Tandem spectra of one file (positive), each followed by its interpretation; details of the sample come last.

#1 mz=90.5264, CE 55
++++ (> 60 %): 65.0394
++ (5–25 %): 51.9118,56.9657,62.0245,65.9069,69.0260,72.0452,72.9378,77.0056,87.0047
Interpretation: No confident formula. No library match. It comes off at 9.9 min.

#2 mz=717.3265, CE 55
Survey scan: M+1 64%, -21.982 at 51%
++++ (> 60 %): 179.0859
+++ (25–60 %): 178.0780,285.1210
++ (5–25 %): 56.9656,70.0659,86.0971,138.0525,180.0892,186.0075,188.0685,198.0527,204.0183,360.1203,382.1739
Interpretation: Fragments with one fitting formula: 86.0971 C5H12N+, 70.0659 C4H8N+. No confident formula. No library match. It comes off at 9.9 min.

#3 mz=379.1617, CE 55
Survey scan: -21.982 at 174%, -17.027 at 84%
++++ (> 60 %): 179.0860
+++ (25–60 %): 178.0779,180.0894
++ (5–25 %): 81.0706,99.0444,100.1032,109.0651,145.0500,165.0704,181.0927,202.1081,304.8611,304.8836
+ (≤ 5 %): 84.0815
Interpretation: Fragments with one fitting formula: 145.0500 C6H9O4+, 109.0651 C7H9O+, 99.0444 C5H7O2+, 81.0706 C6H9+. No confident formula. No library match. It comes off at 9.9 min.

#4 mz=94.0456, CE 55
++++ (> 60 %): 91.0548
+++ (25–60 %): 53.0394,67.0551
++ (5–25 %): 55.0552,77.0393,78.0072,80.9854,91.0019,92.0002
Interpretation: No confident formula. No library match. It comes off at 9.9 min.

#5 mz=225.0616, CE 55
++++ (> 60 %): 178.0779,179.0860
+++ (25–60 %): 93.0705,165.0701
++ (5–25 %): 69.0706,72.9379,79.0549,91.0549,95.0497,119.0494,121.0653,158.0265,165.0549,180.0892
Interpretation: No confident formula. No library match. It comes off at 9.9 min.

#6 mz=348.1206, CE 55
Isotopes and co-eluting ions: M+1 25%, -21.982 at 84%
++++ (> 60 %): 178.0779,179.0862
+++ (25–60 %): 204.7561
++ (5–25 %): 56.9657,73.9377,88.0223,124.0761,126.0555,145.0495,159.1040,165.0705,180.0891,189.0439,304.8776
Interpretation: C19H19NNaO4+; most likely C19H19NO4 as [M+Na]+. No structure assigned. Another ion of the same compound would help confirm this. Estimated probability 0.76. It comes off at 10.0 min.
Peaks: m/z 124.0761 C7H10NO+ | m/z 126.0555 C6H8NO2+ | m/z 145.0495 C6H9O4+ | m/z 165.0705 C13H9+ | m/z 178.0779 C14H10+• | m/z 179.0862 C14H11+ | m/z 189.0439 C10H7NO3+•

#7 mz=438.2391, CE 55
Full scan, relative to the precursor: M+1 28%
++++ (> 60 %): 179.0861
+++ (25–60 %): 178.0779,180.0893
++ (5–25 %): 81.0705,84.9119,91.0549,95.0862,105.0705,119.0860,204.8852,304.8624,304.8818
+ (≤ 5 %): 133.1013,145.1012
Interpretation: Tentative composition C25H32N3O4+. Estimated probability 0.61. It comes off at 10.1 min.
Peaks: m/z 81.0705 C6H9+ | m/z 91.0549 C7H7+ | m/z 95.0862 C7H11+ | m/z 105.0705 C8H9+ | m/z 119.0860 C9H11+ | m/z 133.1013 C10H13+ | m/z 145.1012 C11H13+ | m/z 178.0779 C14H10+• | m/z 179.0861 C14H11+

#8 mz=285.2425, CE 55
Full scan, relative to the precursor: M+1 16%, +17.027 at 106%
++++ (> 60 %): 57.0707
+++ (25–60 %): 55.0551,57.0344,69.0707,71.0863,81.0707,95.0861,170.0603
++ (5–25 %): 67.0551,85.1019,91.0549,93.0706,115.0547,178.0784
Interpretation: A weak lead: MG 14:0, C17H34O4, [M+H-H2O]+. Estimated probability 0.61. It comes off at 10.1 min.
Peaks: m/z 55.0551 C4H7+ | m/z 57.0344 C3H5O+ | m/z 57.0707 C4H9+ | m/z 67.0551 C5H7+ | m/z 69.0707 C5H9+ | m/z 71.0863 C5H11+ | m/z 81.0707 C6H9+ | m/z 85.1019 C6H13+ | m/z 91.0549 C7H7+ | m/z 93.0706 C7H9+ | m/z 95.0861 C7H11+

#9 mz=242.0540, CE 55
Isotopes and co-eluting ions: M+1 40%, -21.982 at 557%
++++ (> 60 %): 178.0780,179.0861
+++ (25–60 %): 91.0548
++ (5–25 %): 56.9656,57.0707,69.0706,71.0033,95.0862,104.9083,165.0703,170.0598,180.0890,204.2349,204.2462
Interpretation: Fragments with one fitting formula: 91.0548 C7H7+. No confident formula. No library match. It comes off at 10.3 min.

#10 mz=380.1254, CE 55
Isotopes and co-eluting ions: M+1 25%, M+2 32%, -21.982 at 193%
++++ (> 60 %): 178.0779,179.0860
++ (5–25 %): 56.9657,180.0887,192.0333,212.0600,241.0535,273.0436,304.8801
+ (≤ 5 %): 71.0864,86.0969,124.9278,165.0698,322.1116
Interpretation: Formula candidates: C15H23N3NaO5S+ (67% of fragment height). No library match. It comes off at 10.3 min.

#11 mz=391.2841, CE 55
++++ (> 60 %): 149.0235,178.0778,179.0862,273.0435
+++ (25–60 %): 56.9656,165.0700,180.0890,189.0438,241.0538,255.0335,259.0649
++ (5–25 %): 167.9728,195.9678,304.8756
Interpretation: Tentative composition C24H39O4+. Some main peaks are unassigned, so the spectrum may be mixed. The spectrum may be mixed. It comes off at 10.4 min.

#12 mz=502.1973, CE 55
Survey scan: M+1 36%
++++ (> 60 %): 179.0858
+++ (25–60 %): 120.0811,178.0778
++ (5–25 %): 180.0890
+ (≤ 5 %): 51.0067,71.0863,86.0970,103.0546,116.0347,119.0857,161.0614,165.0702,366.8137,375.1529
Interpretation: Tentatively O=C(CNC(=O)OCC1c2ccccc2-c2ccccc21)NCC(=O)NC(Cc1ccccc1)C(=O)O or a related isomer (C28H27N3O6, [M+H]+). Estimated probability 0.50. It comes off at 10.4 min.
Peaks: m/z 119.0857 C9H11+ | m/z 120.0811 C8H10N+ | m/z 165.0702 C13H9+ | m/z 178.0778 C14H10+• | m/z 179.0858 C14H11+
Chance of each structure: O=C(NC(Cc1ccccc1)C(=O)ON1C(=O)CCC1=O)OCC1c2ccccc2-c2ccccc21 as [M+NH4]+, p=0.30 | O=C(CNC(=O)OCC1c2ccccc2-c2ccccc21)NCC(=O)NC(Cc1ccccc1)C(=O)O as [M+H]+, p=0.13 | NC(=O)C(Cc1ccccc1)NC(=O)C(CC(=O)O)NC(=O)OCC1c2ccccc2-c2ccccc21 as [M+H]+, p=0.05 | NC(=O)CC(NC(=O)OCC1c2ccccc2-c2ccccc21)C(=O)NC(Cc1ccccc1)C(=O)O as [M+H]+, p=0.04 | O=C(O)CNC(=O)CNC(=O)C(Cc1ccccc1)NC(=O)OCC1c2ccccc2-c2ccccc21 as [M+H]+, p=0.04 | other, p=0.44

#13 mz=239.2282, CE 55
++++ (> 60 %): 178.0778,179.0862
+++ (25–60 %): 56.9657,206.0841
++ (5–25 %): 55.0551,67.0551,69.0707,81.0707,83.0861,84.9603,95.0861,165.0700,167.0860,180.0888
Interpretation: Tentative composition C16H29O+. The selected precursor is its M+2 isotope peak. The spectrum may be mixed. It comes off at 10.5 min.

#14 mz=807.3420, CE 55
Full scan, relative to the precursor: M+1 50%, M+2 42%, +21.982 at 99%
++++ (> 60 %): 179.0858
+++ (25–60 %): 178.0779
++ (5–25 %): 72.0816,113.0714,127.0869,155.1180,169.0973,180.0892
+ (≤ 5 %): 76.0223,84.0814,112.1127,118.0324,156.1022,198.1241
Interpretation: Fragments with one fitting formula: 127.0869 C6H11N2O+, 113.0714 C5H9N2O+, 72.0816 C4H10N+. No confident formula. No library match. It comes off at 10.5 min.

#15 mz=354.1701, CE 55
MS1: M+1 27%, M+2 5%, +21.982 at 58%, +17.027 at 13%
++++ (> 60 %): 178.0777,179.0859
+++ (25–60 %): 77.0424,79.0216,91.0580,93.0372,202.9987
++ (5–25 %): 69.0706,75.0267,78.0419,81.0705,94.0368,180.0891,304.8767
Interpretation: Ion formula C21H24NO4+; adduct and structure open. Some main peaks are unassigned, so the spectrum may be mixed. It comes off at 10.7 min.

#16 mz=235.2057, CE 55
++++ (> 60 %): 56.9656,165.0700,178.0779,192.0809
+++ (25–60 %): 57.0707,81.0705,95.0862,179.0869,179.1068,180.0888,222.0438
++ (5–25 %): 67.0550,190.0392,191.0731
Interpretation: Ion formula C16H27O+; adduct and structure open. Another ion of the same compound would help confirm this. Some main peaks are unassigned, so the spectrum may be mixed. The spectrum may be mixed. It comes off at 10.7 min.

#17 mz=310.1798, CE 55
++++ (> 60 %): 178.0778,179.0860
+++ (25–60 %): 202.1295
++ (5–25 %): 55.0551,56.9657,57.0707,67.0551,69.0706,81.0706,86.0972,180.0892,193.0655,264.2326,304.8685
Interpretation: Tentative composition C20H24NO2+. Estimated probability 0.90. The spectrum may be mixed. It comes off at 10.7 min.
Peaks: m/z 55.0551 C4H7+ | m/z 57.0707 C4H9+ | m/z 67.0551 C5H7+ | m/z 69.0706 C5H9+ | m/z 81.0706 C6H9+ | m/z 86.0972 C5H12N+ | m/z 178.0778 C14H10+• | m/z 179.0860 C14H11+ | m/z 193.0655 C14H9O+

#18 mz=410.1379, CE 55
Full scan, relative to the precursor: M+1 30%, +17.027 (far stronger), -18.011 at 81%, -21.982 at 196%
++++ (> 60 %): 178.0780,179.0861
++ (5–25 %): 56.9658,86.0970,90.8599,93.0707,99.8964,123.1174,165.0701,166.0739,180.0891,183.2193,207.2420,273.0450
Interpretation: Fragments with one fitting formula: 123.1174 C9H15+, 93.0707 C7H9+, 86.0970 C5H12N+. No confident formula. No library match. It comes off at 10.7 min.

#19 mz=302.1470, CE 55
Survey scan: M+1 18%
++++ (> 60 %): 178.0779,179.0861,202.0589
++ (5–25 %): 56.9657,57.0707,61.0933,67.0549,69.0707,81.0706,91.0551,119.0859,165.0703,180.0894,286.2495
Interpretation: Fragments with one fitting formula: 119.0859 C9H11+, 91.0551 C7H7+, 81.0706 C6H9+, 69.0707 C5H9+, 67.0549 C5H7+. No confident formula. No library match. It comes off at 10.8 min.

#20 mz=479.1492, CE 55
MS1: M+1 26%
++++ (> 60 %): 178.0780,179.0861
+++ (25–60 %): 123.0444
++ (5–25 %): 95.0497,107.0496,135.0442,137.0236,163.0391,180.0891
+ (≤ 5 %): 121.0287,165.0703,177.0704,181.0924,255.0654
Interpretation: Fragments with one fitting formula: 137.0236 C7H5O3+, 123.0444 C7H7O2+, 107.0496 C7H7O+, 95.0497 C6H7O+. No confident formula. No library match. It comes off at 10.9 min.

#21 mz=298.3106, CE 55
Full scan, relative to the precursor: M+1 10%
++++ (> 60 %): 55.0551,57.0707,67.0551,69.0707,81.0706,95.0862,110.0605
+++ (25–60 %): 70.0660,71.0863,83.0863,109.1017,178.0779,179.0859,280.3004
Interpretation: C19H40NO+; most likely C19H39NO as [M+H]+. No structure assigned. Estimated probability 0.88. It comes off at 10.9 min.
Peaks: m/z 55.0551 C4H7+ | m/z 57.0707 C4H9+ | m/z 67.0551 C5H7+ | m/z 69.0707 C5H9+ | m/z 70.0660 C4H8N+ | m/z 71.0863 C5H11+ | m/z 81.0706 C6H9+ | m/z 83.0863 C6H11+ | m/z 95.0862 C7H11+ | m/z 109.1017 C8H13+ | m/z 280.3004 C19H38N+ (loss of H2O)

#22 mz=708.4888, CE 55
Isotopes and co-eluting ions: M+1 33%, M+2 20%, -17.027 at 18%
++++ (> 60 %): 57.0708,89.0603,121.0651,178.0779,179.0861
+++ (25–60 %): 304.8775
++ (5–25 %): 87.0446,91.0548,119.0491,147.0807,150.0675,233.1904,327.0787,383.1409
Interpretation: Tentative composition C36H70NO12+. The call may need more than this one scan. Estimated probability 0.61. It comes off at 10.9 min.
Peaks: m/z 57.0708 C4H9+ | m/z 87.0446 C4H7O2+ | m/z 89.0603 C4H9O2+ | m/z 91.0548 C7H7+ | m/z 119.0491 C8H7O+ | m/z 121.0651 C8H9O+ | m/z 147.0807 C10H11O+ | m/z 150.0675 C9H10O2+• | m/z 178.0779 C14H10+• | m/z 179.0861 C14H11+ | m/z 233.1904 C16H25O+
Chance of each structure for C36H66O12 [M+NH4]+: Octoxynol-11, CC(C)(C)CC(C)(C)c1ccc(OCCOCCOCCOCCOCCOCCOCCOCCOCCOCCOCCO)cc1, p=0.15 | CCCCCCCCc1ccc(OCCOCCOCCOCCOCCOCCOCCOCCOCCOCCOCCO)cc1, p=0.08 | other, p=0.77

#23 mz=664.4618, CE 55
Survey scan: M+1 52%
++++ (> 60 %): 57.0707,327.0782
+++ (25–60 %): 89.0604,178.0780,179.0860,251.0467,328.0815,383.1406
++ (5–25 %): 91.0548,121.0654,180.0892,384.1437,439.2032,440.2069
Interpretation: Fragments with one fitting formula: 121.0654 C8H9O+, 91.0548 C7H7+, 89.0604 C4H9O2+. No confident formula. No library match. It comes off at 10.9 min.

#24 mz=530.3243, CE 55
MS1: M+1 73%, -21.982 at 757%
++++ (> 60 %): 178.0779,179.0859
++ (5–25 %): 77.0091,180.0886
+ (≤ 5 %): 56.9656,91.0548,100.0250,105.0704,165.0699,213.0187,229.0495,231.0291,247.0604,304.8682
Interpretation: Tentative composition C32H45NNaO4+. Another ion of the same compound would help confirm this. Estimated probability 0.72. It comes off at 11.0 min.
Peaks: m/z 91.0548 C7H7+ | m/z 178.0779 C14H10+• | m/z 179.0859 C14H11+

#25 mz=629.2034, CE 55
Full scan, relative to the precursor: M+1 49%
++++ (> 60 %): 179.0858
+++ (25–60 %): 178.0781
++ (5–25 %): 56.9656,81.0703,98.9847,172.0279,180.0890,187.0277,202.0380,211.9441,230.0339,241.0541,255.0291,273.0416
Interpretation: Fragments with one fitting formula: 81.0703 C6H9+. No confident formula. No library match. It comes off at 11.0 min.

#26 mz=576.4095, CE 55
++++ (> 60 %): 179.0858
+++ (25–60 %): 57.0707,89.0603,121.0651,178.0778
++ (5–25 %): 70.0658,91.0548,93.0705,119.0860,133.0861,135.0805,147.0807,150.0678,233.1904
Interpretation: Fragments with one fitting formula: 147.0807 C10H11O+, 133.0861 C6H13O3+, 121.0651 C8H9O+, 119.0860 C9H11+, 93.0705 C7H9+, 91.0548 C7H7+, 89.0603 C4H9O2+, 70.0658 C4H8N+. No confident formula. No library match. It comes off at 11.0 min.

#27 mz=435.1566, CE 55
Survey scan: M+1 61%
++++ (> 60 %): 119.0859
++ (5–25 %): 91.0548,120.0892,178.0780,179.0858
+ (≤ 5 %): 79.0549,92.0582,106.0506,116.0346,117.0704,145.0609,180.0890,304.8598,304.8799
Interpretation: Fragments with one fitting formula: 119.0859 C9H11+, 91.0548 C7H7+. No confident formula. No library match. It comes off at 11.1 min.

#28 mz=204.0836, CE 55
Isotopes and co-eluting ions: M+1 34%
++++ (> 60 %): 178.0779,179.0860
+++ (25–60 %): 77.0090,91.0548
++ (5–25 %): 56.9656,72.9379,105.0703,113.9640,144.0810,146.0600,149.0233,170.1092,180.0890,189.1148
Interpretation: Fragments with one fitting formula: 144.0810 C10H10N+, 105.0703 C8H9+, 91.0548 C7H7+. No confident formula. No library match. It comes off at 11.1 min.

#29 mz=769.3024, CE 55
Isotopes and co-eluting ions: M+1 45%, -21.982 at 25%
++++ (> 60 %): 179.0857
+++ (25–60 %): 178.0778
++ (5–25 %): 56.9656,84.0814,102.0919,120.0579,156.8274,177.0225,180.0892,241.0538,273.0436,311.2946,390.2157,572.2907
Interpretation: Fragments with one fitting formula: 102.0919 C5H12NO+, 84.0814 C5H10N+. No confident formula. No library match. It comes off at 11.1 min.

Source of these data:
Species: Bacteroides fragilis
Mass spectrometer: Thermo Q-Exactive HF
Time: 24 h
Material: microbial cells
Method: Fmoc-derivatization-LC-HRMS
Treatment: 13C-labelled inulin tracer
Strain: ATCC 25285
Title: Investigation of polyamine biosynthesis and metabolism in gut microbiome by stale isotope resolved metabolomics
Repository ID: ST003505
